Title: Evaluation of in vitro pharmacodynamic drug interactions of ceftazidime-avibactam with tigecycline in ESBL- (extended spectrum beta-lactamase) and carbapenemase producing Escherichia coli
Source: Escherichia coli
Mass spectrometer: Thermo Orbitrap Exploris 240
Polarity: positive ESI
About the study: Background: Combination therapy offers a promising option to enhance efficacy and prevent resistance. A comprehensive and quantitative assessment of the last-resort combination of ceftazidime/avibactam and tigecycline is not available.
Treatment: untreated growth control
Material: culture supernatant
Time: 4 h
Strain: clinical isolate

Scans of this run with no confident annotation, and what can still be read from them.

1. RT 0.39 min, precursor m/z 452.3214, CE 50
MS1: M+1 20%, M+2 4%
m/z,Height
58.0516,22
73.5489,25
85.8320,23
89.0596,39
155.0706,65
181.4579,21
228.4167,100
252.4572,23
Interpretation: Tentative composition C22H46NO8+. Some main peaks are unassigned, so the spectrum may be mixed.

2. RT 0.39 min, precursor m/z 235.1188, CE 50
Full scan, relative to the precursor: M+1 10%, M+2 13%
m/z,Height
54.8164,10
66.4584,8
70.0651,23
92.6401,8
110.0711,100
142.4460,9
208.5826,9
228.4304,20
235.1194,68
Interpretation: Likely Cyclo(his-pro), O=C1C(Cc2cnc[nH]2)N=C(O)C2CCCN12 (C11H14N4O2, [M+H]+). Likely class: Carboxylic acids and derivatives. Estimated probability 0.88.
Ranked candidates: Cyclo(his-pro), O=C1C(Cc2cnc[nH]2)N=C(O)C2CCCN12 as [M+H]+ (0.88) | Pro-His, O=C(O)C(Cc1cnc[nH]1)NC(=O)C1CCCN1 as [M+H-H2O]+ (0.05) | other (0.07)
Peak formulas, by exact mass: 235.1194: C11H15N4O2+ precursor | 110.0711: C5H8N3+ histidine immonium | 70.0651: C4H8N+ pyrrolinium (proline/pyrrolidine immonium)

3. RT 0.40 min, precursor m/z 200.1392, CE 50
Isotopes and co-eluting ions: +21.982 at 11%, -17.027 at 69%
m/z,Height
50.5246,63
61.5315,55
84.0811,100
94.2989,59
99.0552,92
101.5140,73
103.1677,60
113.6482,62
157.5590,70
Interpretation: The ion is C9H18N3O2+. Some main peaks are unassigned, so the spectrum may be mixed.

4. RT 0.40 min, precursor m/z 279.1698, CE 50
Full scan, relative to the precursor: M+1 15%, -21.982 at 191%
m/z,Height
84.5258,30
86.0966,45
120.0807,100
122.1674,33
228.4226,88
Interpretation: Tentatively H-Phe-Leu-OH, CC(C)CC(NC(=O)C(N)Cc1ccccc1)C(=O)O or a related isomer (C15H22N2O3, [M+H]+). Some main peaks are unassigned, so the spectrum may be mixed.

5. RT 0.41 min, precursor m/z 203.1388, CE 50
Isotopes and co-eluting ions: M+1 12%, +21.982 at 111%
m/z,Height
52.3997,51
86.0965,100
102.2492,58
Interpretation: The ion is C9H19N2O3+. This scan alone may not settle the call. Some main peaks are unassigned, so the spectrum may be mixed.

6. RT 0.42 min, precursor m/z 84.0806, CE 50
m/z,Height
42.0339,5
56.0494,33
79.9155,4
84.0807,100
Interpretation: Likely formula C5H9N ([M+H]+, ion C5H10N+). Estimated probability 0.86.
Ranked candidates for C5H9N [M+H]+: 2-Methylbutyronitrile, CCC(C)C#N (0.14) | other (0.86)
Peak formulas, by exact mass: 84.0807: C5H10N+ precursor | 56.0494: C3H6N+ (C2H4 lost) | 42.0339: C2H4N+ (C3H6 lost)

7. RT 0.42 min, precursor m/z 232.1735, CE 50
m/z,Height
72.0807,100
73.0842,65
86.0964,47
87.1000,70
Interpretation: Likely formula C11H22N2O3 ([M+H]+, ion C11H23N2O3+). Likely class: Carboxylic acids and derivatives. The selected precursor is its M+1 isotope peak. Estimated probability 0.82.

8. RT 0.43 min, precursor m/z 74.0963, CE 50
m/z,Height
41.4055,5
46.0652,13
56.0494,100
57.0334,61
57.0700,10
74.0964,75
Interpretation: Likely formula C4H11N ([M+H]+, ion C4H12N+). The spectrum may be mixed.

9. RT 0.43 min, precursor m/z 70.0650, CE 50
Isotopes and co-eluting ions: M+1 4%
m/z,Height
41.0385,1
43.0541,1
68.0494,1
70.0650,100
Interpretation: The ion is C4H8N+. Estimated probability 0.99.
Peak formulas, by exact mass: 70.0650: C4H8N+ precursor | 43.0541: C3H7+ (HCN lost) | 41.0385: C3H5+ (CH3N lost)

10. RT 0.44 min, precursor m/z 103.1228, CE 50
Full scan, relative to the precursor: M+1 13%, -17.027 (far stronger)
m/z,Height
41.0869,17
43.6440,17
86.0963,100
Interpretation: Likely formula C5H14N2 ([M+H]+, ion C5H15N2+). Likely class: Organonitrogen compounds. This scan alone may not settle the call. Estimated probability 0.89.
Ranked candidates for C5H14N2 [M+H]+: Cadaverine, NCCCCCN (0.22) | other (0.78)
Peak formulas, by exact mass: 86.0963: C5H12N+ (NH3 lost)

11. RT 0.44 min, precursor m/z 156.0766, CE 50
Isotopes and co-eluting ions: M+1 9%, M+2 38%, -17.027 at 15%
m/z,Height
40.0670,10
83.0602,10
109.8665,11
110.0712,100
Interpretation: Likely formula C6H9N3O2 ([M+H]+, ion C6H10N3O2+). Estimated probability 0.83.
Ranked candidates for C6H9N3O2 [M+H]+: histidine, NC(Cc1c[nH]cn1)C(=O)O (0.37) | other (0.63)
Peak formulas, by exact mass: 110.0712: C5H8N3+ (CH2O2 lost) | 83.0602: C4H7N2+ (C2H3NO2 lost)

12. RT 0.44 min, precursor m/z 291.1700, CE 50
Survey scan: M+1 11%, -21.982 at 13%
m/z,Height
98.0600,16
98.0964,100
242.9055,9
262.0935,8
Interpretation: Tentatively ethyl piperidinoacetylaminobenzoate, CCOC(=O)c1ccc(NC(=O)CN2CCCCC2)cc1 or a related isomer (C16H22N2O3, [M+H]+). Estimated probability 0.51.
Ranked candidates for C16H22N2O3 [M+H]+: ethyl piperidinoacetylaminobenzoate, CCOC(=O)c1ccc(NC(=O)CN2CCCCC2)cc1 (0.21) | other (0.79)
Peak formulas, by exact mass: 98.0964: C6H12N+ | 98.0600: C5H8NO+

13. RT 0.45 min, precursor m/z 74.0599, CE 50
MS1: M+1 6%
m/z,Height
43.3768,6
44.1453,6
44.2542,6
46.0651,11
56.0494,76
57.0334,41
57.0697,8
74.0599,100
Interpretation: Likely formula C3H7NO ([M+H]+, ion C3H8NO+). Estimated probability 0.89.
Ranked candidates for C3H7NO [M+H]+: Aminoacetone, CC(=O)CN (0.39) | Propanamide, CCC(N)=O (0.09) | 2-aminoprop-2-en-1-ol, C=C(N)CO (0.03) | other (0.49)
Peak formulas, by exact mass: 74.0599: C3H8NO+ precursor | 57.0334: C3H5O+ (NH3 lost) | 56.0494: C3H6N+ (H2O lost) | 46.0651: C2H8N+ (CO lost)

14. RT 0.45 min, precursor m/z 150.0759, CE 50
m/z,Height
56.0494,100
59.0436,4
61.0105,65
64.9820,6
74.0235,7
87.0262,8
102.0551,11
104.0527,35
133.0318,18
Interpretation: Likely formula C5H11NO4 ([M+H]+, ion C5H12NO4+). Some main peaks are unassigned, so the spectrum may be mixed. The spectrum may be mixed.

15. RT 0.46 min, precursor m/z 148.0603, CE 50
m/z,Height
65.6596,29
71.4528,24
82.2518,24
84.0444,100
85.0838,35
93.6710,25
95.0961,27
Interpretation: Likely formula C5H9NO4 ([M+H]+, ion C5H10NO4+). Some main peaks are unassigned, so the spectrum may be mixed. The spectrum may be mixed.

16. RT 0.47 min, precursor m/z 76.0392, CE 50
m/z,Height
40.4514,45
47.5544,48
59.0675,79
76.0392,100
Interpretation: Tentative composition C2H6NO2+. This scan alone may not settle the call. Some main peaks are unassigned, so the spectrum may be mixed.

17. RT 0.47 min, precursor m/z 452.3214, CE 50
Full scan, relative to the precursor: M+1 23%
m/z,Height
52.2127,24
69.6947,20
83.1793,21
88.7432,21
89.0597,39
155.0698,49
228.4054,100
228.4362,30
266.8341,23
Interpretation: Tentative composition C22H46NO8+. Some main peaks are unassigned, so the spectrum may be mixed.

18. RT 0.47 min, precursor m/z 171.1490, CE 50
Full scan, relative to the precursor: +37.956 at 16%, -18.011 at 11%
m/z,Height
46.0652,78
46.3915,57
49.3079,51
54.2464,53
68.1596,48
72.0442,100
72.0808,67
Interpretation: Likely formula C9H18N2O ([M+H]+, ion C9H19N2O+). Estimated probability 0.91.
Peak formulas, by exact mass: 72.0808: C4H10N+ (C5H9NO lost) | 72.0442: C3H6NO+ (C6H13N lost) | 46.0652: C2H8N+

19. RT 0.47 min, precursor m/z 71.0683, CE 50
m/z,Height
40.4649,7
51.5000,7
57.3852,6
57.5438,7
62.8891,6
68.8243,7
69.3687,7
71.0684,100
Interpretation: The ion is C4H8N+. The selected precursor is its M+1 isotope peak.
